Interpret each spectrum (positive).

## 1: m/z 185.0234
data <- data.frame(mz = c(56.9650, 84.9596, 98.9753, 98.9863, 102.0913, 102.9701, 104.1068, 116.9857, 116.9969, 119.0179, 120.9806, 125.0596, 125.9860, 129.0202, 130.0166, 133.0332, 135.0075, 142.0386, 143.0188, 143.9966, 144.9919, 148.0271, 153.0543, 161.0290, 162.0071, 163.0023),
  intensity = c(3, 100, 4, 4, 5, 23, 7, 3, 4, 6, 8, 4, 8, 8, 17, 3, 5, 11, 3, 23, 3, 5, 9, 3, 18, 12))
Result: Reads as calcium adduct ion (CaC5H9N2O3+). It comes off at 0.3 min.

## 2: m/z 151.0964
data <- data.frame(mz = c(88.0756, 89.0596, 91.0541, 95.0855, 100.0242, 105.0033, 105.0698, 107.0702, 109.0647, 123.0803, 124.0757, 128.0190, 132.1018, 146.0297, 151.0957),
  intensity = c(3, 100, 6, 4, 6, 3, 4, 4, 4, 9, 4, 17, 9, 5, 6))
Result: [M+H]+ of C6H14O4; best candidate, uncertain: Triethylene glycol, OCCOCCOCCO. It comes off at 0.4 min.
Fragment ions: 89.0596 = C4H9O2+; 107.0702 = C4H11O3+; 151.0957 = precursor
Chance of each structure for C6H14O4 [M+H]+: Triethylene glycol, OCCOCCOCCO, p=52%; not listed, p=48%

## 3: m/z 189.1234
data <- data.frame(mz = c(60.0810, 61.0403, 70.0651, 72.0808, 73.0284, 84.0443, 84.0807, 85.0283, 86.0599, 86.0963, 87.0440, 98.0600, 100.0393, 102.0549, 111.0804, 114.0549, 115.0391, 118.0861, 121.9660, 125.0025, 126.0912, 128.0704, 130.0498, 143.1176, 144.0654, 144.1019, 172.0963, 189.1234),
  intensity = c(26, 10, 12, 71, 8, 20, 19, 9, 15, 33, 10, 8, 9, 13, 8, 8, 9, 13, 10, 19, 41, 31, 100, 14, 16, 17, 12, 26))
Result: C8H17N2O3+; most likely C8H16N2O3 as [M+H]+. No structure assigned. It comes off at 0.4 min.
Fragment ions: 60.0810 = C3H10N+; 70.0651 = C4H8N+; 72.0808 = C4H10N+; 73.0284 = C3H5O2+; 84.0443 = C4H6NO+; 84.0807 = C5H10N+; 85.0283 = C4H5O2+; 86.0599 = C4H8NO+; 86.0963 = C5H12N+; 87.0440 = C4H7O2+; 98.0600 = C5H8NO+; 100.0393 = C4H6NO2+; 102.0549 = C4H8NO2+; 111.0804 = C7H11O+; 114.0549 = C5H8NO2+; 115.0391 = C5H7O3+; 118.0861 = C5H12NO2+; 126.0912 = C7H12NO+; 128.0704 = C6H10NO2+; 130.0498 = C5H8NO3+; 143.1176 = C7H15N2O+; 144.0654 = C6H10NO3+; 144.1019 = C7H14NO2+; 172.0963 = C8H14NO3+; 189.1234 = precursor

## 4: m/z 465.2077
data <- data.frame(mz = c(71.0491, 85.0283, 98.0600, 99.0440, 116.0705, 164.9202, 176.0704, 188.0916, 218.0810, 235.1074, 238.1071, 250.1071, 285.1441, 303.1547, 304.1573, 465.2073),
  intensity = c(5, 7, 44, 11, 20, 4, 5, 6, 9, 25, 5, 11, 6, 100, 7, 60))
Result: [M+H]+ of C19H32N2O11; a weak lead is COC1=C(NC(CCC(N)=O)COC2OC(CO)C(O)C(O)C2O)CC(O)(CO)CC1=O or something close to it. It comes off at 0.3 min.
Fragment ions: 71.0491 = C4H7O+; 85.0283 = C4H5O2+; 98.0600 = C5H8NO+; 99.0440 = C5H7O2+; 116.0705 = C5H10NO2+; 176.0704 = C10H10NO2+; 188.0916 = C8H14NO4+; 218.0810 = C12H12NO3+; 235.1074 = C12H15N2O3+; 238.1071 = C12H16NO4+; 250.1071 = C13H16NO4+; 285.1441 = C13H21N2O5+; 303.1547 = C13H23N2O6+; 465.2073 = precursor
Chance of each structure for C19H32N2O11 [M+H]+: COC1=C(NC(CCC(N)=O)COC2OC(CO)C(O)C(O)C2O)CC(O)(CO)CC1=O, p=26%; COC1=C(NC(CCC(N)=O)COC2C(CO)OC(O)C(O)C2O)CC(O)(CO)CC1=O, p=13%; not listed, p=61%

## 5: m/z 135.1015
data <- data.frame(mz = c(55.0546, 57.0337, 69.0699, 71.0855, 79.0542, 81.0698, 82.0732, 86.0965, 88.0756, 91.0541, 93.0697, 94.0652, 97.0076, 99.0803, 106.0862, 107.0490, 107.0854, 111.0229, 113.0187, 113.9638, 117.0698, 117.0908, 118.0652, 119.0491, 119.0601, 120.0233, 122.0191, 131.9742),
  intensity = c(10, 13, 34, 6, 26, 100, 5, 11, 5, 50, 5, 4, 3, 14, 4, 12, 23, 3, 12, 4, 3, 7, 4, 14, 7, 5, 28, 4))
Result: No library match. No confident formula. Precursor loses 2 H2O to 99.0803, 3 H2O to 81.0698. Small ions: 117.0908 C6H13O2+, 86.0965 C5H12N+, 71.0855 C5H11+, 69.0699 C5H9+. It comes off at 0.4 min.

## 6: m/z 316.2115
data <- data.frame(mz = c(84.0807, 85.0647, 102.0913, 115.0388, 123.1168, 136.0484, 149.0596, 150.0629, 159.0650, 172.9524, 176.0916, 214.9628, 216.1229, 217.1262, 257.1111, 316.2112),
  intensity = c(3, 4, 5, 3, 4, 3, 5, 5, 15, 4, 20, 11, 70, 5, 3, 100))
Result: [M+H]+ of C16H29NO5; best candidate, uncertain: COC(=O)CCC(=O)OCCN1C(C)(C)CC(O)CC1(C)C. It comes off at 0.3 min.
Fragment ions: 84.0807 = C5H10N+; 85.0647 = C5H9O+; 102.0913 = C5H12NO+; 115.0388 = C5H7O3+; 123.1168 = C9H15+; 149.0596 = C9H9O2+; 159.0650 = C7H11O4+; 176.0916 = C7H14NO4+; 216.1229 = C10H18NO4+; 316.2112 = precursor
Chance of each structure for C16H29NO5 [M+H]+: COC(=O)CCC(=O)OCCN1C(C)(C)CC(O)CC1(C)C, p=62%; C=C(CC(=O)OC)OOCCN1C(C)(C)CC(O)CC1(C)C, p=6%; COC(=O)CCC(=O)OCCN1C(C)(C)CCC(O)C1(C)C, p=3%; not listed, p=29%

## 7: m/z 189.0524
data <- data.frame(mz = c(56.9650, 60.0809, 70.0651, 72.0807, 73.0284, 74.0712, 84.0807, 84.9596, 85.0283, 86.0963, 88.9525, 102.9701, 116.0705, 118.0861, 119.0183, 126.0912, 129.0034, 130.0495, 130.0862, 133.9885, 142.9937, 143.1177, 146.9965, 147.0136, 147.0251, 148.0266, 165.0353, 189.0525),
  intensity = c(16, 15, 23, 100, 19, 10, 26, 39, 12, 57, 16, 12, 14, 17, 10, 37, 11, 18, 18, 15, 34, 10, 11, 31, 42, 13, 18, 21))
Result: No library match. No confident formula. Small ions: 85.0283 C4H5O2+, 84.0807 C5H10N+, 74.0712 C2H8N3+, 73.0284 C3H5O2+, 72.0807 C4H10N+, 70.0651 C4H8N+, 60.0809 C3H10N+. Possible markers: 84.0807 (lysine or pipecolate immonium), 70.0651 (proline immonium). It comes off at 0.3 min.

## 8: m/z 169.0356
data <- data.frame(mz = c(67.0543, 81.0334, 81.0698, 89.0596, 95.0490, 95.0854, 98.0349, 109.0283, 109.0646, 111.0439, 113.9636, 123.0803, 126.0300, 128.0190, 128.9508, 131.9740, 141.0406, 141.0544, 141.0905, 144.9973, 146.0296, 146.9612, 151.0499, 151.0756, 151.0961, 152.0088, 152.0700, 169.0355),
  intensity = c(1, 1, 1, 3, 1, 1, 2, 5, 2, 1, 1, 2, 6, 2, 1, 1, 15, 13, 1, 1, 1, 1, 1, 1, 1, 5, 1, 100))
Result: [M+H]+ of C5H4N4O3; best candidate, uncertain: Uric acid, O=c1[nH]c(=O)c2[nH]c(O)nc2[nH]1. A better scan would help confirm this. It comes off at 0.4 min.
Fragment ions: 98.0349 = C3H4N3O+; 126.0300 = C4H4N3O2+; 141.0406 = C4H5N4O2+; 169.0355 = precursor
Chance of each structure for C5H4N4O3 [M+H]+: Uric acid, O=c1[nH]c(=O)c2[nH]c(O)nc2[nH]1, p=54%; not listed, p=46%

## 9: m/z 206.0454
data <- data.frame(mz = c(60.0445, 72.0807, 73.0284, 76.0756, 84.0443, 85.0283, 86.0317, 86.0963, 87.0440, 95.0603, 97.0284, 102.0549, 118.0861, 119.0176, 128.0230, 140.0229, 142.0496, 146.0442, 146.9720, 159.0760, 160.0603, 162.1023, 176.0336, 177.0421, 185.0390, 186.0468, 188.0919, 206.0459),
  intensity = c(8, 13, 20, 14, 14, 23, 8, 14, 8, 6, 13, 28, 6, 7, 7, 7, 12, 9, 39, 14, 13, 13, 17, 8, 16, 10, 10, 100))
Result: [M+Na]+ of C5H13NO4S; best candidate, uncertain: choline sulfate, C[N+](C)(C)CCOS(=O)(=O)[O-]. This spectrum alone may not be enough to confirm it. It comes off at 0.3 min.
Fragment ions: 60.0445 = C2H6NO+; 72.0807 = C4H10N+; 73.0284 = C3H5O2+; 76.0756 = C3H10NO+; 84.0443 = C4H6NO+; 85.0283 = C4H5O2+; 86.0963 = C5H12N+; 87.0440 = C4H7O2+; 97.0284 = C5H5O2+; 102.0549 = C4H8NO2+; 118.0861 = C5H12NO2+; 146.9720 = C2H4NaO4S+; 206.0459 = precursor
Chance of each structure for C5H13NO4S [M+Na]+: choline sulfate, C[N+](C)(C)CCOS(=O)(=O)[O-], p=57%; not listed, p=43%

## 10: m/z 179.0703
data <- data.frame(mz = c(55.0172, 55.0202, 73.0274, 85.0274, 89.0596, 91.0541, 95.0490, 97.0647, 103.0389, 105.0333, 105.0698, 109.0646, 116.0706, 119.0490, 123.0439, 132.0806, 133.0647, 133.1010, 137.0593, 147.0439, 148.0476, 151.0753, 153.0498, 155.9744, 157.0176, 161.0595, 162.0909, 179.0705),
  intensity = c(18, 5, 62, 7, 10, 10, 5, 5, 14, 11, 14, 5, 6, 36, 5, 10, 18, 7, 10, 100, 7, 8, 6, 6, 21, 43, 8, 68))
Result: C10H11O3+; most likely C10H10O3 as [M+H]+. No structure assigned. It comes off at 0.4 min.
Fragment ions: 55.0172 = C3H3O+; 73.0274 = C3H5O2+; 85.0274 = C4H5O2+; 91.0541 = C7H7+; 95.0490 = C6H7O+; 97.0647 = C6H9O+; 103.0389 = C4H7O3+; 105.0333 = C7H5O+; 105.0698 = C8H9+; 109.0646 = C7H9O+; 119.0490 = C8H7O+; 123.0439 = C7H7O2+; 133.0647 = C9H9O+; 137.0593 = C8H9O2+; 147.0439 = C9H7O2+; 151.0753 = C9H11O2+; 161.0595 = C10H9O2+; 179.0705 = precursor
Chance of each structure for C10H10O3 [M+H]+: Methyl 4-hydroxycinnamate, COC(=O)C=Cc1ccc(O)cc1, p=15%; Coniferyl aldehyde, COc1cc(C=CC=O)ccc1O, p=14%; 3-(3-hydroxy-4-methoxyphenyl)prop-2-enal, COc1ccc(C=CC=O)cc1O, p=3%; not listed, p=68%

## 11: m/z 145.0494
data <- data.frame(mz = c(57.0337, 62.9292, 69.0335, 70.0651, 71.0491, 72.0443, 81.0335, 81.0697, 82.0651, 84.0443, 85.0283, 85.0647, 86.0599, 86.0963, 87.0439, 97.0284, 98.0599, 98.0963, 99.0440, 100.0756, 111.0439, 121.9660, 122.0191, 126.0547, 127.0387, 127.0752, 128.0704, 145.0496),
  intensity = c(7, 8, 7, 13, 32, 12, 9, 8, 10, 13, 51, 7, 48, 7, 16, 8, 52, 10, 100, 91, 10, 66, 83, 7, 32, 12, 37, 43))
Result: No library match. No confident formula. Precursor loses H2O to 127.0387, CH2O2 to 99.0440, C2H4O2 to 85.0283, C2H2O3 to 71.0491. Small ions: 127.0387 C6H7O3+, 111.0439 C6H7O2+, 99.0440 C5H7O2+, 97.0284 C5H5O2+, 87.0439 C4H7O2+, 85.0647 C5H9O+, 85.0283 C4H5O2+, 84.0443 C4H6NO+, 82.0651 C5H8N+, 81.0335 C5H5O+, 72.0443 C3H6NO+, 71.0491 C4H7O+, 69.0335 C4H5O+, 57.0337 C3H5O+. It comes off at 0.4 min.

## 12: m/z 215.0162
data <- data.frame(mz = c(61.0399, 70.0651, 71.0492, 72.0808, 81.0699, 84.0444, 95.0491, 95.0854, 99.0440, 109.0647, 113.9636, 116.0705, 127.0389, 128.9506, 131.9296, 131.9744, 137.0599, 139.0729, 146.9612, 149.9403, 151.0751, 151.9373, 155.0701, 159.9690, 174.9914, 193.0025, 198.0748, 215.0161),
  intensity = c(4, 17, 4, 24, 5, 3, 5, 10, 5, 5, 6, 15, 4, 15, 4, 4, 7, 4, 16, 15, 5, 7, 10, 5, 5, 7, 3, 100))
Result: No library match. No confident formula. It comes off at 0.4 min.

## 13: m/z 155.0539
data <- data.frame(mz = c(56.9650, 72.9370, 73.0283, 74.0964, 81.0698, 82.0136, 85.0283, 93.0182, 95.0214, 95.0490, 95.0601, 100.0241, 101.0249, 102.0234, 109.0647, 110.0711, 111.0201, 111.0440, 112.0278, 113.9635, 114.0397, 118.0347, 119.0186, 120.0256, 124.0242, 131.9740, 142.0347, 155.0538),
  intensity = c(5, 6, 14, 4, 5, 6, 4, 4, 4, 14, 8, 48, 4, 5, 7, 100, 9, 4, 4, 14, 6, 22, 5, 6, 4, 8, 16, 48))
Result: C3H8N4NaO2+; most likely C3H8N4O2 as [M+Na]+. No structure assigned. Much of the strong signal is not assigned to this ion. It comes off at 0.3 min.

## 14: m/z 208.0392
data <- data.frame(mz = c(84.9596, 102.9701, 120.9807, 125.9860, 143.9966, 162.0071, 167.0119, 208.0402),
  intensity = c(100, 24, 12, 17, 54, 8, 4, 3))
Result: Reads as calcium adduct ion (CaC7H10N3O2+). It comes off at 0.3 min.

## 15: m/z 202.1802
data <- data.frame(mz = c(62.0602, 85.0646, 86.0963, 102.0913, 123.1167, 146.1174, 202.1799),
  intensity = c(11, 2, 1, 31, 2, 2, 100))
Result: Likely 4-Hydroxy-1-(2-hydroxyethyl)-2,2,6,6-tetramethylpiperidine, CC1(C)CC(O)CC(C)(C)N1CCO (C11H23NO2, [M+H]+). Likely class: Piperidines. It comes off at 0.4 min.
Fragment ions: 62.0602 = C2H8NO+; 85.0646 = C5H9O+; 86.0963 = C5H12N+; 102.0913 = C5H12NO+; 123.1167 = C9H15+; 146.1174 = C7H16NO2+; 202.1799 = precursor
Chance of each structure for C11H23NO2 [M+H]+: 4-Hydroxy-1-(2-hydroxyethyl)-2,2,6,6-tetramethylpiperidine, CC1(C)CC(O)CC(C)(C)N1CCO, p=78%; 1-(2-hydroxyethyl)-2,2,5,6-tetramethylpiperidin-4-ol, CC1C(O)CC(C)(C)N(CCO)C1C, p=4%; 1-(2-hydroxyethyl)-2,2,5,5-tetramethylpiperidin-4-ol, CC1(C)CN(CCO)C(C)(C)CC1O, p=4%; not listed, p=14%

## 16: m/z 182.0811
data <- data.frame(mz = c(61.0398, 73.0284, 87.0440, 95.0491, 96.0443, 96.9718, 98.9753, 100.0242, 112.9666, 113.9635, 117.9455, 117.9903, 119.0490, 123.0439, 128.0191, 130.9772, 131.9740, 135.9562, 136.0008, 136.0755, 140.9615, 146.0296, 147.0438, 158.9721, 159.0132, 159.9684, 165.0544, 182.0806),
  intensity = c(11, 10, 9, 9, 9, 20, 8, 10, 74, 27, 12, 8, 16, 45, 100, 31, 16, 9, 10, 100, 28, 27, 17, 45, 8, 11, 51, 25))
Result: [M+H]+ of C9H11NO3; best candidate, uncertain: Tyrosine, NC(Cc1ccc(O)cc1)C(=O)O. Much of the strong signal is not assigned to this ion. It comes off at 0.3 min.

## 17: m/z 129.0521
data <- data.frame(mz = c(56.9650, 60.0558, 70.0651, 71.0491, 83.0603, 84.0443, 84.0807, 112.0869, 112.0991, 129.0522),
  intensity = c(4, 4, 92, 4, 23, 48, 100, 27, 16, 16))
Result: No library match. No confident formula. Small ions: 84.0443 C4H6NO+, 83.0603 C4H7N2+. Possible markers: 84.0443 (glutamate or glutamine fragment). It comes off at 0.3 min.

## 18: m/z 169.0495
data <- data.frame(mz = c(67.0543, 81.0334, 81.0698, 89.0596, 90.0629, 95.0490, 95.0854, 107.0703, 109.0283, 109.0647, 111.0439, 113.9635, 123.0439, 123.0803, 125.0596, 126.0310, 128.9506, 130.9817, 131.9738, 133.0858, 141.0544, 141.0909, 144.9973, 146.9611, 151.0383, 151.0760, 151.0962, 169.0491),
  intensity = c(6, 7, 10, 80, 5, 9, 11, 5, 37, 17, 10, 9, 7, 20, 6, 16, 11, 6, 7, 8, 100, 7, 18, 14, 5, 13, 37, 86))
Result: C8H9O4+; most likely C8H8O4 as [M+H]+. No structure assigned. It comes off at 0.4 min.

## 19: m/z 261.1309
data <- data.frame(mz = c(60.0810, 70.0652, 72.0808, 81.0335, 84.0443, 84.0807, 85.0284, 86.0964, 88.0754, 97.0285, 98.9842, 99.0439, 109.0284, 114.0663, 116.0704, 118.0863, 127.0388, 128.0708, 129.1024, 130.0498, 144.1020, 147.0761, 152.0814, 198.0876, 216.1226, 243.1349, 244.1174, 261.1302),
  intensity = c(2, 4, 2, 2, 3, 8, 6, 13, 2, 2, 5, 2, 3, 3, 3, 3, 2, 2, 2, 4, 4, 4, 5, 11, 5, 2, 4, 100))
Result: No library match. No confident formula. Small ions: 152.0814 C7H10N3O+, 144.1020 C7H14NO2+, 129.1024 C6H13N2O+, 128.0708 C6H10NO2+, 118.0863 C5H12NO2+, 116.0704 C5H10NO2+, 114.0663 C4H8N3O+, 88.0754 C4H10NO+, 86.0964 C5H12N+, 84.0807 C5H10N+, 84.0443 C4H6NO+, 81.0335 C5H5O+, 72.0808 C4H10N+, 70.0652 C4H8N+, 60.0810 C3H10N+. Possible markers: 86.0964 (leucine or isoleucine immonium), 84.0807 (lysine or pipecolate immonium), 84.0443 (glutamate or glutamine fragment). It comes off at 0.4 min.

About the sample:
Source given for the study: built environment
Instrument: Q Exactive
Preparation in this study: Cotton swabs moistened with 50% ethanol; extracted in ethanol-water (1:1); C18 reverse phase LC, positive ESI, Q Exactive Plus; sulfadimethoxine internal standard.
Method: C18 positive ESI Q Exactive Plus
Extract: 50% ethanol
Material: cloth surface swab
Surface location: floor_by_exit
Setting: research building
Study: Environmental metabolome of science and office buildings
